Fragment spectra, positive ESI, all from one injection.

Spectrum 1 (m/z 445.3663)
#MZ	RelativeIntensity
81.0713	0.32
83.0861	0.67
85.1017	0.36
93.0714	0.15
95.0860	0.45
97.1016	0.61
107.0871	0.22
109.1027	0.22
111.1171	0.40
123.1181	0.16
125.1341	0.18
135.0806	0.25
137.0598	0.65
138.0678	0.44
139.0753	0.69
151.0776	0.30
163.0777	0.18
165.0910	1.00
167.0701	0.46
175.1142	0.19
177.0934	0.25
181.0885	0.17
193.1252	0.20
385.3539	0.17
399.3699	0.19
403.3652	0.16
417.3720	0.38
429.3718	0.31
Precursor loses CO to 417.3720. Best ion formula, uncertain: C29H49O3+. A better scan would help confirm this. (p = 0.63). Retention 430 s.

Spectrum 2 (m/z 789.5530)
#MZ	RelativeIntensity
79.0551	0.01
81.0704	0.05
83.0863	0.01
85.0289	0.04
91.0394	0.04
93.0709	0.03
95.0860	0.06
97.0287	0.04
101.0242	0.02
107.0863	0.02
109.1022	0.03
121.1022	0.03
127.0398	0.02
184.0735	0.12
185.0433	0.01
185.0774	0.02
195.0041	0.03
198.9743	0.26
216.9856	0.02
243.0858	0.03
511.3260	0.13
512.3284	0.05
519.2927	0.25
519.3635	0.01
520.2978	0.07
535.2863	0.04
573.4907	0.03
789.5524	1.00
Small ions: 97.0287 C5H5O2+, 95.0860 C7H11+, 91.0394 C3H7O3+, 85.0289 C4H5O2+, 81.0704 C6H9+. No confident formula. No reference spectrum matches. Retention 426 s.

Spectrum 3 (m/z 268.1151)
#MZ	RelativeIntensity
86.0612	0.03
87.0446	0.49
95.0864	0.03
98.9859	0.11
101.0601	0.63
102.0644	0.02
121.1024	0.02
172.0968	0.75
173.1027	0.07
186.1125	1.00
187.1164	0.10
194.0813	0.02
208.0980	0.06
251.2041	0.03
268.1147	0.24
Ion C11H19NNaO5+, likely [M+Na]+ of C11H19NO5; structure open. Class: Carboxylic acids and derivatives. This ion alone may not settle the call. (p = 0.82). Retention 425 s.

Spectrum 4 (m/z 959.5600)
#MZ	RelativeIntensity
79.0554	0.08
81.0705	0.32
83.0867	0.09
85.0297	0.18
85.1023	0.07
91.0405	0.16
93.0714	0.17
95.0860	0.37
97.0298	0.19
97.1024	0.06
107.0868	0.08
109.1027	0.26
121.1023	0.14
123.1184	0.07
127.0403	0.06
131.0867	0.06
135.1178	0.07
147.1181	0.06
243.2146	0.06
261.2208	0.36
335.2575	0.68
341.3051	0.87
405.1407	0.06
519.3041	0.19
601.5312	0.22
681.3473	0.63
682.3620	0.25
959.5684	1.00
Small ions: 135.1178 C10H15+, 95.0860 C7H11+, 81.0705 C6H9+. No confident formula. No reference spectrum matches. Retention 438 s.

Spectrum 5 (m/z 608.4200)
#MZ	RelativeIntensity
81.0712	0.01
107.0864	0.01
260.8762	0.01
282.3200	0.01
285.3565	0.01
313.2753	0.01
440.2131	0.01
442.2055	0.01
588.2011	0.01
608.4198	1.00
Best ion formula, uncertain: C36H60NNaO3P+. This ion alone may not settle the call. Retention 430 s.

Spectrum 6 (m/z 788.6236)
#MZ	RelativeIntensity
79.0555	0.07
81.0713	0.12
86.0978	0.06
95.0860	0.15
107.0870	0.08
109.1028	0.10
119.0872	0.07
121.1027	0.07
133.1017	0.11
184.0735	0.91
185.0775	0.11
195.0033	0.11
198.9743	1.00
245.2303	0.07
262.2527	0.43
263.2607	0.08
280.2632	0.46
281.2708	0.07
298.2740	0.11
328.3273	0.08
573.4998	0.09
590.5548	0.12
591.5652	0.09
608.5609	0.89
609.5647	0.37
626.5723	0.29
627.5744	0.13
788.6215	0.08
Precursor loses C6H10O5 to 626.5723, C6H12O6 to 608.5609. Small ions: 133.1017 C10H13+, 95.0860 C7H11+. No confident formula. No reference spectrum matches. Retention 438 s.

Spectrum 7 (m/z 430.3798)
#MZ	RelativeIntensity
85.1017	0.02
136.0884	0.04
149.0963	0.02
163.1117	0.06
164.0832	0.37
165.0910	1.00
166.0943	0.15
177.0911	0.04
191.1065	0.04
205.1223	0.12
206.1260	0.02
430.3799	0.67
No confident formula. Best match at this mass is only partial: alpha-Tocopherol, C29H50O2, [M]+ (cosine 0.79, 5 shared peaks). Retention 434 s.

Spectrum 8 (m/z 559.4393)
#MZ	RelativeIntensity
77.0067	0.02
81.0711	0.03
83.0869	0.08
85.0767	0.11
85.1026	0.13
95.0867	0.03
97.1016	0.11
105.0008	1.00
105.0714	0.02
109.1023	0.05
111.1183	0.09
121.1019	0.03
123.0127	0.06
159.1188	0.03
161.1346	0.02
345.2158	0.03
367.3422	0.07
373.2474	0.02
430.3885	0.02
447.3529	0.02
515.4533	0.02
Small ions: 97.1016 C7H13+, 85.0767 C4H9N2+. No confident formula. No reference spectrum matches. Retention 431 s.

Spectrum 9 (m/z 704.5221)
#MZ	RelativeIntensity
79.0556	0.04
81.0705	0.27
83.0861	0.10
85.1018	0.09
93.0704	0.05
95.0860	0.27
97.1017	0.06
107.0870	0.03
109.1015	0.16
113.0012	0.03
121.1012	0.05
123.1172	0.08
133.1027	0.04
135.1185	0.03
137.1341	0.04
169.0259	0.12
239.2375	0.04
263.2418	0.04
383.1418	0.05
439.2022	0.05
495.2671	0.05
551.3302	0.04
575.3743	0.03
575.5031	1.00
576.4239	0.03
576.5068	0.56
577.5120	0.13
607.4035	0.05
Ion C38H75NO8P+, likely [M+NH4]+ of C38H71O8P; structure open. Class: Glycerophospholipids. (p = 0.96). Retention 427 s.
Possible structures for C38H71O8P [M+NH4]+ (probability): CCCCCC=CCC=CCCCCCCCC(=O)OC(COC(=O)CCCCCCCCCCCCCCC)COP(=O)(O)OC (0.30); CCCCCC=CCC=CCCCCCCCC(=O)OCC(COP(=O)(O)OC)OC(=O)CCCCCCCCCCCCCCC (in silico) (0.04); not listed (0.66)

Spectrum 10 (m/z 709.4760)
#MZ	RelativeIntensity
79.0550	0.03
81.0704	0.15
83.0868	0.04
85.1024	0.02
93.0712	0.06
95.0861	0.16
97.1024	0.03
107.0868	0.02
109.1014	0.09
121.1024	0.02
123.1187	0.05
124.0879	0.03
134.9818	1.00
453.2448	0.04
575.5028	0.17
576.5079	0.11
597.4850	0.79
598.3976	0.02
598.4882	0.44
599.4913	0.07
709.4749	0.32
Main product ions: 134.9818 CH5NaO4P+, 95.0861 C7H11+, 81.0704 C6H9+. [M+Na]+ of C38H71O8P; a weak lead is CCCCCC=CCC=CCCCCCCCCCC(=O)OC(COC(=O)CCCCCCCCCCCCC)COP(=O)(O)OC or something close to it. Class: Glycerophospholipids. (p = 0.52). Retention 431 s.
Possible structures for C38H71O8P [M+Na]+ (probability): CCCCCC=CCC=CCCCCCCCC(=O)OC(COC(=O)CCCCCCCCCCCCCCC)COP(=O)(O)OC (0.21); CCCC=CCC=CCCCCCCCC(=O)OC(COC(=O)CCCCCCCCCCCCCCCCC)COP(=O)(O)OC (0.04); CCCCCC=CCC=CCCCCCCCCCC(=O)OC(COC(=O)CCCCCCCCCCCCC)COP(=O)(O)OC (0.03); CCCCCCC=CCC=CCCCCCCCC(=O)OC(COC(=O)CCCCCCCCCCCCCC)COP(=O)(O)OC (0.03); not listed (0.69)

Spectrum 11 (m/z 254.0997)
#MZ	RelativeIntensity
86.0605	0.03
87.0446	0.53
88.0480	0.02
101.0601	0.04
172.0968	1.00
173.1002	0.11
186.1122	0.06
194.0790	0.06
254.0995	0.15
Tentatively 2-[acetyl(2-acetyloxyethyl)amino]ethyl acetate, CC(=O)OCCN(CCOC(C)=O)C(C)=O (C10H17NO5, [M+Na]+). Class: Carboxylic acids and derivatives. (p = 0.65). Retention 426 s.
Possible structures for C10H17NO5 [M+Na]+ (probability): 2-[acetyl(2-acetyloxyethyl)amino]ethyl acetate, CC(=O)OCCN(CCOC(C)=O)C(C)=O (0.65); not listed (0.35)

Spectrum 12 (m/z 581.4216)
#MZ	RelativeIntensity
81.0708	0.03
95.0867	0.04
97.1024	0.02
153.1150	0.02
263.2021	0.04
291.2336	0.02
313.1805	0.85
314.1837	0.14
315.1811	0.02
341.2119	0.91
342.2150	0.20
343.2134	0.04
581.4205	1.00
Best ion formula, uncertain: C37H57O5+. A better scan would help confirm this. (p = 0.73). Retention 428 s.

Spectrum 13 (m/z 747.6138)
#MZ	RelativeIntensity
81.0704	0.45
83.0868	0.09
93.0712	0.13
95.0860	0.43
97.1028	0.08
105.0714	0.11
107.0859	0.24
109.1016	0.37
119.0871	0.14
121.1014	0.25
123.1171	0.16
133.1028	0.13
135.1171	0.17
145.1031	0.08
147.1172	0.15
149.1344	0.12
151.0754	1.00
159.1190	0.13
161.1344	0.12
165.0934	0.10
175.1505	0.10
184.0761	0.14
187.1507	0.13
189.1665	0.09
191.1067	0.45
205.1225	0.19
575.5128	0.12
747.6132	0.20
Small ions: 121.1014 C9H13+, 109.1016 C8H13+, 107.0859 C8H11+, 95.0860 C7H11+, 81.0704 C6H9+. No confident formula. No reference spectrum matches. Retention 437 s.

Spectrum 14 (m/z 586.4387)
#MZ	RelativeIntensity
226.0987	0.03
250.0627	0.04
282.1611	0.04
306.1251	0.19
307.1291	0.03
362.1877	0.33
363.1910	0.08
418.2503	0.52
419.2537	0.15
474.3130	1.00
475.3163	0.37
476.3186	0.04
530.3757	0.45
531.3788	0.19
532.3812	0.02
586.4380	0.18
Precursor loses C4H8 to 530.3757. Peaks explained: 530.3757 C32H53NO3P+, 474.3130 C28H45NO3P+, 418.2503 C24H37NO3P+, 362.1877 C20H29NO3P+, 306.1251 C16H21NO3P+, 250.0627 C12H13NO3P+. Ion C36H61NO3P+, likely [M+H]+ of C36H60NO3P; structure open. Class: Benzene and substituted derivatives. (p = 0.83). Retention 430 s.
Possible structures for C36H60NO3P [M+H]+ (probability): CCCCN(CCCC)P(=O)(Oc1ccc(C(C)(C)C)cc1C(C)(C)C)Oc1ccc(C(C)(C)C)cc1C(C)(C)C (in silico) (0.11); CC(C)(C)c1cc(C(C)(C)C)c(OP(N)(=O)Oc2c(C(C)(C)C)cc(C(C)(C)C)cc2C(C)(C)C)c(C(C)(C)C)c1 (in silico) (0.03); not listed (0.86)

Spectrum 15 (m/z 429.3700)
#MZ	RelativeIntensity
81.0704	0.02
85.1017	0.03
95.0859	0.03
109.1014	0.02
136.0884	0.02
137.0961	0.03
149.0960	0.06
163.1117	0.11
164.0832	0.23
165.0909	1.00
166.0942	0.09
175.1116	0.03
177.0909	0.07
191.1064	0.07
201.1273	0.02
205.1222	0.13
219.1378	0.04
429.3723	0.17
Ion C29H49O2+, likely [M+H]+ of C29H48O2; structure open. Class: Prenol lipids. (p = 0.74). Retention 428 s.
Possible structures for C29H48O2 [M+H]+ (probability): C=C(C)CCCC(C)CCCC(C)CCCC1(C)CCc2c(C)c(O)c(C)c(C)c2O1 (0.30); C=C(C)C(CCC(C)CCCC(C)C)CCC1(C)CCc2c(C)c(O)c(C)c(C)c2O1 (0.03); not listed (0.67)

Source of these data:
Organism: Zea mays
Instrument: Q-Exactive
Method: Q-Exactive LC-MS/MS
Health: infected
Study: 3D-Maize I
